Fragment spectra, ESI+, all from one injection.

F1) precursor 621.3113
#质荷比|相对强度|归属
215.1307|0.04|
241.1772|0.08|
271.1898|0.15|C15H27O4+
279.0725|0.05|
335.1638|0.19|C22H23O3+
433.1540|0.09|C19H31O7P2+
453.1601|0.03|
509.2255|0.37|
565.2836|1.00|C30H47O6P2+
565.8870|0.04|
-> C33H51O7P2+; most likely C33H50O7P2 as [M+H]+. No structure assigned. A better scan would help confirm this. Estimated probability 0.89. Eluted at 34.2 min.
Chance of each structure for C33H50O7P2 [M+H]+: CC(C)(C)c1ccc(OP2OCC3(CO2)COP(=O)(Oc2ccc(C(C)(C)C)cc2C(C)(C)C)OC3)c(C(C)(C)C)c1 (29%) | CC(C)(C)c1ccc(OP2(=O)OCC3(CO2)COP(=O)(c2ccc(C(C)(C)C)cc2C(C)(C)C)OC3)c(C(C)(C)C)c1 (in silico) (3%) | not listed (68%)

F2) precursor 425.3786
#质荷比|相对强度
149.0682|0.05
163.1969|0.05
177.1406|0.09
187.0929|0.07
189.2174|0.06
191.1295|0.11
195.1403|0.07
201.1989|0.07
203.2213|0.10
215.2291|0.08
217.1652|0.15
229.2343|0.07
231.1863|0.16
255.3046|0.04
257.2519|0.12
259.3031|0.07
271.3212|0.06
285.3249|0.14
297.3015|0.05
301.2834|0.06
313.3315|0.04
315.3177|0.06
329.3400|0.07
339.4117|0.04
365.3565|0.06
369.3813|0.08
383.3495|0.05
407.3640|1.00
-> Best ion formula, uncertain: C30H49O+. Eluted at 34.2 min.

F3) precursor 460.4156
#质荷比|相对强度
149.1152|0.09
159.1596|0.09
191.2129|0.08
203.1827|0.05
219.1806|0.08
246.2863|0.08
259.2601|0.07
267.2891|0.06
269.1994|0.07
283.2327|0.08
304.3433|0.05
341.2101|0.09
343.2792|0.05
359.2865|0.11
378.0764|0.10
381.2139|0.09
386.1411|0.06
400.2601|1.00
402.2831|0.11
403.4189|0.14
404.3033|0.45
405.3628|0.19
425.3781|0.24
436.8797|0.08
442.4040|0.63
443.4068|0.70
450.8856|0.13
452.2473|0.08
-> Best ion formula, uncertain: C30H54NO2+. Eluted at 34.3 min.

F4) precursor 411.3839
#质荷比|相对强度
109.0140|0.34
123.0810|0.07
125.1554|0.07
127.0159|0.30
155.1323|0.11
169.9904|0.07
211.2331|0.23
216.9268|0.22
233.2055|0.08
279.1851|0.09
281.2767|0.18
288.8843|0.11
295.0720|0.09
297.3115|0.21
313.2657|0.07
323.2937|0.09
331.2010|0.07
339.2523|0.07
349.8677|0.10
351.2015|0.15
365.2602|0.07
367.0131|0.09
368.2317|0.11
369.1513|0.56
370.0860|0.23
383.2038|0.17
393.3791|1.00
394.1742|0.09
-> Best ion formula, uncertain: C26H51O3+. Eluted at 34.3 min.

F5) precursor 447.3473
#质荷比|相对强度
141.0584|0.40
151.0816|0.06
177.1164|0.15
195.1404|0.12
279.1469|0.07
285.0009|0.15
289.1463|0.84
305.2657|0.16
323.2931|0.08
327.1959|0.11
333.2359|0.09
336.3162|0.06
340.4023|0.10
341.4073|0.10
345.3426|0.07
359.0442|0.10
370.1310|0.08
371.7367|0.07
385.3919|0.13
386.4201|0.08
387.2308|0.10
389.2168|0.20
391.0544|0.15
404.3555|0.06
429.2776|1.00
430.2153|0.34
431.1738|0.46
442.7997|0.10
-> Best ion formula, uncertain: C28H47O4+. Eluted at 34.4 min.

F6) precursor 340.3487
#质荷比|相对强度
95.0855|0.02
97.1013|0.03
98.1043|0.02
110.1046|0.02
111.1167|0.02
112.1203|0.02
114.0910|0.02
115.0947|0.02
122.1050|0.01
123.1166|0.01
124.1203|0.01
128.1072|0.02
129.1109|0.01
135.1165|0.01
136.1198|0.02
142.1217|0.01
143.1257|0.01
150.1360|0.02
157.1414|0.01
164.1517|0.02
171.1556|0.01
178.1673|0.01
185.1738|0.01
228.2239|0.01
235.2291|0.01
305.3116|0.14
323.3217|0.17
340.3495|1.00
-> Mass differences fit NH3 to 323.3217, H2O + NH3 to 305.3116. Small ions: 135.1165 C10H15+, 128.1072 C7H14NO+, 123.1166 C9H15+, 111.1167 C8H15+, 97.1013 C7H13+, 95.0855 C7H11+. No formula scored well. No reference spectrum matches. Eluted at 34.4 min.

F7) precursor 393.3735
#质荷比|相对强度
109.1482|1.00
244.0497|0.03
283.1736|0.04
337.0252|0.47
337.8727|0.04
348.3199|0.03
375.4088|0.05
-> Composition C26H49O2+; not identified further. A better scan would help confirm this. Some main peaks are unassigned, so the spectrum may be mixed. Eluted at 34.6 min.

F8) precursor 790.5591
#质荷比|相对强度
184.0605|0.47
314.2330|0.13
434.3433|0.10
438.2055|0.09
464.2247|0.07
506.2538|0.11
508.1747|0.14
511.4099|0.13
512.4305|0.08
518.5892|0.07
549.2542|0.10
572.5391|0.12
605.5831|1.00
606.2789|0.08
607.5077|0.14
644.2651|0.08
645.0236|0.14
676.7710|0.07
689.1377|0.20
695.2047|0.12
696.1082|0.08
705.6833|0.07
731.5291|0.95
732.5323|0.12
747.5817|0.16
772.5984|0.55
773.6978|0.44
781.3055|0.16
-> Best ion formula, uncertain: C42H81NO10P+. A better scan would help confirm this. Eluted at 34.7 min.

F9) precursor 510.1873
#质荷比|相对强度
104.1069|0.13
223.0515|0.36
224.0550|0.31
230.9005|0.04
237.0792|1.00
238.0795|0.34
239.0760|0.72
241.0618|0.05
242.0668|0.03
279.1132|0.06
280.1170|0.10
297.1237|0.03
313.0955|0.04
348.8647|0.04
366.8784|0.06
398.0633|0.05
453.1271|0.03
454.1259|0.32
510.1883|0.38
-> Mass differences fit C4H8 to 454.1259. Small ions: 104.1069 C5H14NO+. No formula scored well. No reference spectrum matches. Eluted at 34.9 min.

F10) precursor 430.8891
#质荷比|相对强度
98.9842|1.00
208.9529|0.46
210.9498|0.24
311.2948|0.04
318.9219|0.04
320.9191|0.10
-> Reads as inorganic or metal-containing ion. Estimated probability 0.80. Eluted at 34.9 min.

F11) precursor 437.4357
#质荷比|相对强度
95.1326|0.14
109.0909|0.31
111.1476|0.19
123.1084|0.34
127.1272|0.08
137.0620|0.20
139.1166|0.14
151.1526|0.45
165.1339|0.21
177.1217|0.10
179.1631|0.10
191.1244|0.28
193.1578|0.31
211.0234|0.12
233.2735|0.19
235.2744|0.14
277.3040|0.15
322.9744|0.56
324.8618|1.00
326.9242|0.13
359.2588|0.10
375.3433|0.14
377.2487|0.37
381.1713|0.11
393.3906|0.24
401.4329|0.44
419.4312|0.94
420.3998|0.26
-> Composition C29H57O2+; not identified further. A better scan would help confirm this. Some main peaks are unassigned, so the spectrum may be mixed. Eluted at 35.0 min.

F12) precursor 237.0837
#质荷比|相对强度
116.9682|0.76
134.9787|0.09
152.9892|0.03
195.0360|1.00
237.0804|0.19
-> Probably not a sample metabolite as such: calcium adduct ion, CaC8H21O3S+. Estimated probability 0.93. Eluted at 35.1 min.

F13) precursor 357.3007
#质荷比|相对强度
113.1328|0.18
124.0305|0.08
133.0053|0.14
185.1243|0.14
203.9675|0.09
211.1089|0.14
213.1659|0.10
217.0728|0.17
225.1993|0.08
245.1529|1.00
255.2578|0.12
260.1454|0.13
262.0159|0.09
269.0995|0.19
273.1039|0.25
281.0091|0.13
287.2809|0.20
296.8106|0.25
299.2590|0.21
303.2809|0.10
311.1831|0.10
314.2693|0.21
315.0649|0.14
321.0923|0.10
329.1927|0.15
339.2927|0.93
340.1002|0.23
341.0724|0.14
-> Best ion formula, uncertain: C21H41O4+. Eluted at 35.1 min.

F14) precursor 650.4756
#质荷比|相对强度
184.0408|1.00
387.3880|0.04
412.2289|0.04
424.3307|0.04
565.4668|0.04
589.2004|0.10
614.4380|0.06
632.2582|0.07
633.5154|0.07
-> Best ion formula, uncertain: C34H69NO8P+. A better scan would help confirm this. Eluted at 35.2 min.

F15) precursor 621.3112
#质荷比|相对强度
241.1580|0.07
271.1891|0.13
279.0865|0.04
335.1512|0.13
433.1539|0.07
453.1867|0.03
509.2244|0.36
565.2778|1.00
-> Composition C33H51O7P2+; not identified further. A better scan would help confirm this. Eluted at 35.3 min.

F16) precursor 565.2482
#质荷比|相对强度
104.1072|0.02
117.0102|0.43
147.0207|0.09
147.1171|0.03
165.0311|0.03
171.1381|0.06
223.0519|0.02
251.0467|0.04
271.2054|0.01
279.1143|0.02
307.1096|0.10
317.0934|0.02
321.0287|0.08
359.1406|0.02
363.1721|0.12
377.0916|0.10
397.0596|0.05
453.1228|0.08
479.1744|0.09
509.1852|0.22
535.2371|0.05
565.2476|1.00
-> Mass differences fit CH2O to 535.2371, C4H8 to 509.1852. Small ions: 171.1381 C10H19O2+, 147.1171 C11H15+. No formula scored well. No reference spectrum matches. Eluted at 35.6 min.

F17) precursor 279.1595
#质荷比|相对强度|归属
95.0855|0.15|C7H11+
109.1015|0.10|C8H13+
116.1482|0.07|
121.1013|0.10|C9H13+
123.1163|0.13|C9H15+
135.1167|0.10|C10H15+
136.9322|0.07|
144.1364|0.07|
146.8790|0.08|
149.0234|1.00|C8H5O3+
175.1485|0.08|C13H19+
219.2232|0.06|
220.9193|0.13|
223.0515|0.54|
238.9280|0.25|
261.1806|0.07|
261.2181|0.09|
-> C16H23O4+; most likely C16H22O4 as [M+H]+. No structure assigned. Class: Benzene and substituted derivatives. Estimated probability 0.83. Eluted at 35.6 min.

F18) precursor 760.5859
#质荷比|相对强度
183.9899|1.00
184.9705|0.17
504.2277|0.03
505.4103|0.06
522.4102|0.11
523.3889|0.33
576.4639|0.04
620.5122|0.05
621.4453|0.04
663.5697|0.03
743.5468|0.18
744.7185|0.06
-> Best ion formula, uncertain: C42H83NO8P+. A better scan would help confirm this. Some main peaks are unassigned, so the spectrum may be mixed. Eluted at 35.7 min.

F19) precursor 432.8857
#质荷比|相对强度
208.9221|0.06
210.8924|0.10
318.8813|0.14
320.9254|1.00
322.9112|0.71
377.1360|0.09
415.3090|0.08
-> Reads as inorganic or metal-containing ion. Estimated probability 0.80. Eluted at 35.9 min.

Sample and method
Source: Homo sapiens
MS platform: LTQ Orbitrap Velos
Preparation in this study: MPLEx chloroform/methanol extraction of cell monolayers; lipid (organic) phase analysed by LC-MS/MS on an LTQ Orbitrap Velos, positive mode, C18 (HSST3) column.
Strain: Calu-3
Time: 12 h
Treatment: mock infection
Material: cultured lung cells, lipid extract
Method: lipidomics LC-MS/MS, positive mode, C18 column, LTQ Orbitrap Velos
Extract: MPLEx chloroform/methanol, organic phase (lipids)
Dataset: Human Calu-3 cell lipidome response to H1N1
